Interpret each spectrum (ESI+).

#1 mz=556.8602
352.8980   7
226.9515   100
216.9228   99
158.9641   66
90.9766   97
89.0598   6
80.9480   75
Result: Likely inorganic or metal-containing ion. (p = 0.80). Elutes at 5.9 min.

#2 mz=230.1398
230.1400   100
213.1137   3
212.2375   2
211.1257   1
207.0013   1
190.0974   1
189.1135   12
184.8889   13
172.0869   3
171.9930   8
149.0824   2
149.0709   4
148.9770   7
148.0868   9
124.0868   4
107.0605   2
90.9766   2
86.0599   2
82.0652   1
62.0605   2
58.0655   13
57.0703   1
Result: Tentative composition C12H16N5+. (p = 0.56). Elutes at 5.8 min.
Assigned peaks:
- 230.1400 precursor
- 213.1137 C12H13N4+ loss of NH3
- 189.1135 C10H13N4+ loss of C2H3N
- 172.0869 C10H10N3+ loss of C2H6N2
- 149.0824 C7H9N4+ loss of C5H7N
- 148.0868 C8H10N3+ loss of C4H6N2
- 124.0868 C6H10N3+
- 107.0605 C6H7N2+
- 82.0652 C5H8N+
- 58.0655 C3H8N+
- 57.0703 C4H9+

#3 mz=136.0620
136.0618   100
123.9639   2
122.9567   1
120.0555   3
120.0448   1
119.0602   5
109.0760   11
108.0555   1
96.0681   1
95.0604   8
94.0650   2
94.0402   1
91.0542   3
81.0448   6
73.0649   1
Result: Composition C5H6N5+; not identified further. Elutes at 5.9 min.

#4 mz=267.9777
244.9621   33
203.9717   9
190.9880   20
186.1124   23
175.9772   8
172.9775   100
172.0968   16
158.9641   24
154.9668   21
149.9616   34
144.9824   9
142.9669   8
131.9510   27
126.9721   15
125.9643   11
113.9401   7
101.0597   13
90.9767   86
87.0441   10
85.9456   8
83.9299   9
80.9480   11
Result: Likely inorganic or metal-containing ion. (p = 0.80). Elutes at 5.9 min.

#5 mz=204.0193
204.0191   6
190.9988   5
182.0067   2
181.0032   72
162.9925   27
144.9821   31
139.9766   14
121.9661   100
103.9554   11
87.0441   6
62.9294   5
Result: Likely metal adduct ion. (p = 0.71). Elutes at 5.8 min.

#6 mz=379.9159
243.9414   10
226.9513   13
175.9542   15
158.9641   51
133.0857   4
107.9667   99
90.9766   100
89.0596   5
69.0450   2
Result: Likely inorganic or metal-containing ion. (p = 0.80). Elutes at 5.7 min.

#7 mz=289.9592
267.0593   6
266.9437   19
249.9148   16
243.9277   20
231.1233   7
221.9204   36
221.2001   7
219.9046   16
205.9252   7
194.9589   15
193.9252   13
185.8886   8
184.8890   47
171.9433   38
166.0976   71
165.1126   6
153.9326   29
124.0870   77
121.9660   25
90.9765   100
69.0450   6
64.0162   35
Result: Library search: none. No confident formula. Elutes at 5.9 min.

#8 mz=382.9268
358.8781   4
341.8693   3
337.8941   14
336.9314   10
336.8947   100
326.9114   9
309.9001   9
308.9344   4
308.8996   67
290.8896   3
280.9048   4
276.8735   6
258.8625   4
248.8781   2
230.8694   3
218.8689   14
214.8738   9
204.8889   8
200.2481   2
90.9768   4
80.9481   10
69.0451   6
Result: Likely inorganic or metal-containing ion. (p = 0.80). Elutes at 5.9 min.

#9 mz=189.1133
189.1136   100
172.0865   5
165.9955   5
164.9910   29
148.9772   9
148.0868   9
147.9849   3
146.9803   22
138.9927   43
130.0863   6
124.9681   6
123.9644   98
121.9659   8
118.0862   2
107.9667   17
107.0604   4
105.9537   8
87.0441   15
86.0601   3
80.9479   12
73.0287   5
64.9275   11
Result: Tentative composition C10H13N4+. A better scan would help confirm this. Some main peaks are unassigned, so the spectrum may be mixed. Elutes at 5.8 min.

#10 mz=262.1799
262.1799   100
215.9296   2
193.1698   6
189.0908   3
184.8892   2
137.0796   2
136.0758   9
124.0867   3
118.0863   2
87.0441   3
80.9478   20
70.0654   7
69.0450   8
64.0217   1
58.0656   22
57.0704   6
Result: Composition C16H24NO2+; not identified further. A better scan would help confirm this. (p = 0.97). Elutes at 5.9 min.
Assigned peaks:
- 262.1799 precursor
- 189.0908 C12H13O2+ loss of C4H11N
- 136.0758 C8H10NO+
- 118.0863 C5H12NO2+
- 87.0441 C4H7O2+
- 70.0654 C4H8N+
- 58.0656 C3H8N+
- 57.0704 C4H9+

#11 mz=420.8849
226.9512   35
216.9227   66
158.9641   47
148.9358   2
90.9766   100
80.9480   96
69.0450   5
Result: Likely inorganic or metal-containing ion. (p = 0.80). Elutes at 5.9 min.

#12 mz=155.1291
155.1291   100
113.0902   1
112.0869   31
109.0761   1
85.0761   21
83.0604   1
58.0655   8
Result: [M+H]+ of C7H14N4; a weak lead is 1,3,6,8-tetrazatricyclo[4.3.1.13,8]undecane, C1CN2CN3CN1CN(C2)C3 or something close to it. (p = 0.50). Elutes at 5.8 min.
Assigned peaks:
- 155.1291 precursor
- 112.0869 C5H10N3+ loss of C2H5N
- 85.0761 C4H9N2+ loss of C3H6N2
- 58.0655 C3H8N+ loss of C4H7N3
Chance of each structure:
- 1,3,6,8-tetrazatricyclo[4.3.1.13,8]undecane, C1CN2CN3CN1CN(C2)C3 as [M+H]+ (39%)
- 2-methyl-1,3,5,7-tetrazatricyclo[3.3.1.13,7]decane, CC1N2CN3CN(C2)CN1C3 as [M+H]+ (8%)
- 1-methyl-3,5,7-triaza-1-azoniatricyclo[3.3.1.13,7]decane, C[N+]12CN3CN(CN(C3)C1)C2 as [M]+ (5%)
- something else (48%)

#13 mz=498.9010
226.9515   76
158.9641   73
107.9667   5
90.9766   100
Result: Likely salt cluster ion: C7H3O10F6Na6+. (p = 0.96). Elutes at 5.8 min.

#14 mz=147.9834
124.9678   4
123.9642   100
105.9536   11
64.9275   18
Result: Likely inorganic or metal-containing ion. (p = 0.80). Elutes at 5.8 min.

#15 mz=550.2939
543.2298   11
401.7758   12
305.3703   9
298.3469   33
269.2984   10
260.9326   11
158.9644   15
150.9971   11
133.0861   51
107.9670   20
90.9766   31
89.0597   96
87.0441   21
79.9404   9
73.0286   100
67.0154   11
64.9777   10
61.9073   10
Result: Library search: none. No confident formula. Elutes at 5.7 min.

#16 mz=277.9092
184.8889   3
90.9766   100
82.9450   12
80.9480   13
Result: Likely inorganic or metal-containing ion. (p = 0.80). Elutes at 5.9 min.

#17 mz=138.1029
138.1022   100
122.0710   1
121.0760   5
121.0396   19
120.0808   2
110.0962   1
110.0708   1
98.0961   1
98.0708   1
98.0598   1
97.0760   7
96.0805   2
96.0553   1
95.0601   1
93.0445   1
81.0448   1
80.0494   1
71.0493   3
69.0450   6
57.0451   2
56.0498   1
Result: Tentative composition C7H12N3+. A better scan would help confirm this. Elutes at 5.8 min.

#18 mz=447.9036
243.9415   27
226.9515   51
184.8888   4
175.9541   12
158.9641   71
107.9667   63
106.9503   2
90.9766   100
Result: Likely inorganic or metal-containing ion. (p = 0.80). Elutes at 5.8 min.

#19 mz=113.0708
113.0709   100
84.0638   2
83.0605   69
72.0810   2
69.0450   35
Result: Ion C5H9N2O+, likely [M+H]+ of C5H8N2O; structure open. (p = 0.77). Elutes at 5.7 min.
Assigned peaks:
- 113.0709 precursor
- 83.0605 C4H7N2+ loss of CH2O
- 69.0450 C3H5N2+ loss of C2H4O

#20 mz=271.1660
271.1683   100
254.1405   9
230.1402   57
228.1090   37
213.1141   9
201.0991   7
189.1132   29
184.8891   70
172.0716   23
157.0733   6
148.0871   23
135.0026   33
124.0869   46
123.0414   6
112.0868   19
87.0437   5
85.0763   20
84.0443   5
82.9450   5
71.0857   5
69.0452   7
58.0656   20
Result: Tentative composition C14H19N6+. Another ion of the same compound would help confirm this. (p = 0.82). Elutes at 5.9 min.
Assigned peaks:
- 271.1683 precursor
- 254.1405 C14H16N5+ loss of NH3
- 230.1402 C12H16N5+ loss of C2H3N
- 213.1141 C12H13N4+ loss of C2H6N2
- 189.1132 C10H13N4+ loss of C4H6N2
- 148.0871 C8H10N3+
- 124.0869 C6H10N3+
- 112.0868 C5H10N3+
- 85.0763 C4H9N2+
- 71.0857 C5H11+
- 69.0452 C3H5N2+
- 58.0656 C3H8N+

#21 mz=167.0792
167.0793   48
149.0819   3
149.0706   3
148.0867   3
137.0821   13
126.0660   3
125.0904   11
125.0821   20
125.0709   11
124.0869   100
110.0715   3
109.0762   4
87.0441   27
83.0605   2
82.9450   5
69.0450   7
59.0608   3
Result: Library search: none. No confident formula. Elutes at 5.8 min.

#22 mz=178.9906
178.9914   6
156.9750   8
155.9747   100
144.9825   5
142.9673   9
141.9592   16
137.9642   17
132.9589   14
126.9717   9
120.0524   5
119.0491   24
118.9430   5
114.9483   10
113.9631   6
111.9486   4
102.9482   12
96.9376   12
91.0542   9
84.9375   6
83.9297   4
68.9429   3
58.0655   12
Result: Likely inorganic or metal-containing ion. (p = 0.80). Elutes at 5.9 min.

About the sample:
Mass spectrometer: Q Exactive
Run type: blank
Study: SEED - Fpr1
Accession: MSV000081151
